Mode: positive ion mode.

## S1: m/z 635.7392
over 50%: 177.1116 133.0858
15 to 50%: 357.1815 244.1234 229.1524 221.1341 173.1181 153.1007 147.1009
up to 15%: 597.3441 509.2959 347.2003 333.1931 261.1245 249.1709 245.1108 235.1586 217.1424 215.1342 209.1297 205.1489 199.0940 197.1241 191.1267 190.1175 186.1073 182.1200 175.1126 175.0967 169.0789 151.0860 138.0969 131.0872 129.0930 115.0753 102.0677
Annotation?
Small ions: 173.1181 C9H17O3+. RT 425 s.

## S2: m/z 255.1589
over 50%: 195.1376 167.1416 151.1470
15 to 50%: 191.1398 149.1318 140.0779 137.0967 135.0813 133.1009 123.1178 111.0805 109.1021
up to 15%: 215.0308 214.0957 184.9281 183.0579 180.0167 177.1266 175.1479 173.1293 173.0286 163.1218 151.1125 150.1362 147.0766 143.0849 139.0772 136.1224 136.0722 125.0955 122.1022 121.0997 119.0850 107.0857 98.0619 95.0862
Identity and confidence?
Ion C14H23O4+, likely [M+H]+ of C14H22O4; structure open. RT 428 s.
Peaks: 195.1376 = C12H19O2+; 177.1266 = C12H17O+; 175.1479 = C13H19+; 151.1125 = C10H15O+; 149.1318 = C11H17+; 143.0849 = C11H11+; 137.0967 = C9H13O+; 135.0813 = C9H11O+; 133.1009 = C10H13+; 125.0955 = C8H13O+; 123.1178 = C9H15+; 119.0850 = C9H11+; 111.0805 = C7H11O+; 109.1021 = C8H13+; 107.0857 = C8H11+; 95.0862 = C7H11+

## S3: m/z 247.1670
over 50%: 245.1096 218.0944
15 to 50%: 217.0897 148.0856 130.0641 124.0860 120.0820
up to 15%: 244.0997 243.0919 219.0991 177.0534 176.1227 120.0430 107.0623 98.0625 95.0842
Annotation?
Best ion formula, uncertain: C12H19N6+. The call may need more than this one scan. Some main peaks are unassigned, so the spectrum may be mixed. RT 466 s.

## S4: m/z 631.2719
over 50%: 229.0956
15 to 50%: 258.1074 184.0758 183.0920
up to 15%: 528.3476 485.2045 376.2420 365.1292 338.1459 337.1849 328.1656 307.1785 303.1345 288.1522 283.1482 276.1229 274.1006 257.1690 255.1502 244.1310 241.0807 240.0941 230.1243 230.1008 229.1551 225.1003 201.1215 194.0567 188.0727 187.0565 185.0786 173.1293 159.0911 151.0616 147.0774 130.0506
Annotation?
Small ions: 159.0911 C10H11N2+, 151.0616 C6H7N4O+, 130.0506 C5H8NO3+. RT 505 s.

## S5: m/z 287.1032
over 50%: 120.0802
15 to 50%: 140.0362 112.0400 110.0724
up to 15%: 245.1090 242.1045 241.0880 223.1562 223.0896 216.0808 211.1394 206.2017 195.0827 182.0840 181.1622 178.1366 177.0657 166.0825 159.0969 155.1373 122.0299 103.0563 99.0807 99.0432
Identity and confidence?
Ion C15H15N2O4+, likely [M+H]+ of C15H14N2O4; structure open. This scan alone may not settle the call. RT 516 s.
Peaks: 177.0657 = C9H9N2O2+; 120.0802 = C8H10N+; 112.0400 = C5H6NO2+; 99.0432 = C5H7O2+

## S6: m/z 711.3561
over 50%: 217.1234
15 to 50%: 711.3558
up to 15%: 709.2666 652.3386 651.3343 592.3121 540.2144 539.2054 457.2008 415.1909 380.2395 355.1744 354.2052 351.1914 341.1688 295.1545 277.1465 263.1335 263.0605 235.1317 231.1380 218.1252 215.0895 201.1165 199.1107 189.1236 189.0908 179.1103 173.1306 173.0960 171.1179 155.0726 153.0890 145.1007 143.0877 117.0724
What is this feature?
Small ions: 171.1179 C13H15+, 145.1007 C11H13+. RT 522 s.

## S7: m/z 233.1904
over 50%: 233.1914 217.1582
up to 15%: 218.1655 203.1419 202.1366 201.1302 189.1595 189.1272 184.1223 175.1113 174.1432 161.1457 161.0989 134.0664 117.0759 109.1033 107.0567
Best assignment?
Ion C16H25O+, likely [M+H]+ of C16H24O; structure open. This scan alone may not settle the call. RT 532 s.
Peaks: 233.1914 = C16H25O+ (precursor); 217.1582 = C15H21O+; 189.1272 = C13H17O+

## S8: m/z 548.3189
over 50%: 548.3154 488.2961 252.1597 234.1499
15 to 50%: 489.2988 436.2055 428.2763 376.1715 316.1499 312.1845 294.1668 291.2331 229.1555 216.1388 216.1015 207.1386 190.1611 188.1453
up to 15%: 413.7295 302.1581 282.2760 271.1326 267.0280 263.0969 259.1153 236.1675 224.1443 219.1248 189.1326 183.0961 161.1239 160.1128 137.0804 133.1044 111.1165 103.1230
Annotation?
Small ions: 160.1128 C11H14N+, 111.1165 C8H15+, 103.1230 C5H15N2+. RT 533 s.

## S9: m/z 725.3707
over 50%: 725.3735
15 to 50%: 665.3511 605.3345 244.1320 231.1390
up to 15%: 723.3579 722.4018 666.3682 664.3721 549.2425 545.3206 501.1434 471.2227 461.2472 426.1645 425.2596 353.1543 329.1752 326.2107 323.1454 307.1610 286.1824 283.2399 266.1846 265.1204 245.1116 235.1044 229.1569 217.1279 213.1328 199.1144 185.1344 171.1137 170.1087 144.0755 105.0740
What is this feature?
Precursor loses C2H4O2 to 665.3511. RT 534 s.

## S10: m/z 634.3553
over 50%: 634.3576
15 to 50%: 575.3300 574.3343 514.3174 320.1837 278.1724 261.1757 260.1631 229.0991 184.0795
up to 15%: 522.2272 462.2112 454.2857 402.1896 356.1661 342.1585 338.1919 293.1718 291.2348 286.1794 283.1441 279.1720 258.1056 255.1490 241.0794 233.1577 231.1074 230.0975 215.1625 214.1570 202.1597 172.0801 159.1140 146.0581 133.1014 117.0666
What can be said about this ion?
Precursor loses C2H4O2 to 574.3343. Small ions: 133.1014 C10H13+. RT 536 s.

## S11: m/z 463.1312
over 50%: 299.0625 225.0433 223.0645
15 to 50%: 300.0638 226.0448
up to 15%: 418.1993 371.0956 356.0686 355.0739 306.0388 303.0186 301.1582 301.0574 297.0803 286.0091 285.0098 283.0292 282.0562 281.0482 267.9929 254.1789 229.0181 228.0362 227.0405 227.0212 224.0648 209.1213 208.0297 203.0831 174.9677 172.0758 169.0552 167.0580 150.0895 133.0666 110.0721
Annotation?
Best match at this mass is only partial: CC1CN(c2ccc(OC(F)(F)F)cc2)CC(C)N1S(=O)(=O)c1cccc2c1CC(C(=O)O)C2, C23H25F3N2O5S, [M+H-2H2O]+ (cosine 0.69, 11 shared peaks). RT 549 s.

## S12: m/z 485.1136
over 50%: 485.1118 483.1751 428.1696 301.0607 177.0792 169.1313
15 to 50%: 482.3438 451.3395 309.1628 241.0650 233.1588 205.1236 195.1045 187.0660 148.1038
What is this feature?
Best ion formula, uncertain: C23H21F3N2NaO3S+. This ion alone may not settle the call. RT 551 s.

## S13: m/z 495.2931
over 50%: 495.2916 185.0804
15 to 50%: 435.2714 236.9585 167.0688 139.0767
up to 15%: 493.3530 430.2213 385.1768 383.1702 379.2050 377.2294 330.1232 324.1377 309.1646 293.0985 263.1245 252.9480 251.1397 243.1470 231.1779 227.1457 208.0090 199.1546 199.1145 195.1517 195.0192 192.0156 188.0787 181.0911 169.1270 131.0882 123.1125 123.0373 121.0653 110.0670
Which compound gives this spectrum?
Precursor loses C2H4O2 to 435.2714. Small ions: 121.0653 C8H9O+. RT 559 s.

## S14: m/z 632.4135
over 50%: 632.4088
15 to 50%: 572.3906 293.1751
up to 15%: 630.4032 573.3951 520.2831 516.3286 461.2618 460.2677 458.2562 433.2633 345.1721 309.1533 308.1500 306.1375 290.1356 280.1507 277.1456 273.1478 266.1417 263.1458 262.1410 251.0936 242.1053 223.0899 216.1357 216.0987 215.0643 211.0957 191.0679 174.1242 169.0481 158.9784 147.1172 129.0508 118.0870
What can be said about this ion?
Small ions: 147.1172 C11H15+, 118.0870 C5H12NO2+. RT 603 s.

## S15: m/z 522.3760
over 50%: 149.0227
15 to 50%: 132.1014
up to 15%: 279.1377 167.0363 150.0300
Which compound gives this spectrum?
Best ion formula, uncertain: C30H52NO6+. RT 638 s.
Peaks: 149.0227 = C8H5O3+; 132.1014 = C6H14NO2+

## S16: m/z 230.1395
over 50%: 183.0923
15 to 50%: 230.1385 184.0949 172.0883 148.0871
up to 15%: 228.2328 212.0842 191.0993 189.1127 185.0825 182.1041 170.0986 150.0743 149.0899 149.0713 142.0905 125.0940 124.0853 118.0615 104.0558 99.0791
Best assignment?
Best ion formula, uncertain: C12H16N5+. This scan alone may not settle the call. RT 644 s.

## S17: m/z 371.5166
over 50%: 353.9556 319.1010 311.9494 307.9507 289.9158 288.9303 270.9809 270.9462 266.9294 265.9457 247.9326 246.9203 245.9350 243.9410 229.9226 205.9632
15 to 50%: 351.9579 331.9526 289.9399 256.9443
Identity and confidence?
Reads as inorganic or metal-containing ion. RT 806 s.

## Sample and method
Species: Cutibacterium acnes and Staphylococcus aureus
MS platform: maXis
Extract: methanol-water (4:1)
Strain: KPA171202 and JE2
Treatment: coculture
Material: culture XAD16 extract
Method: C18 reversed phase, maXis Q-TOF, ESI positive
Medium: BHI with XAD16
Setting: anaerobic
Project: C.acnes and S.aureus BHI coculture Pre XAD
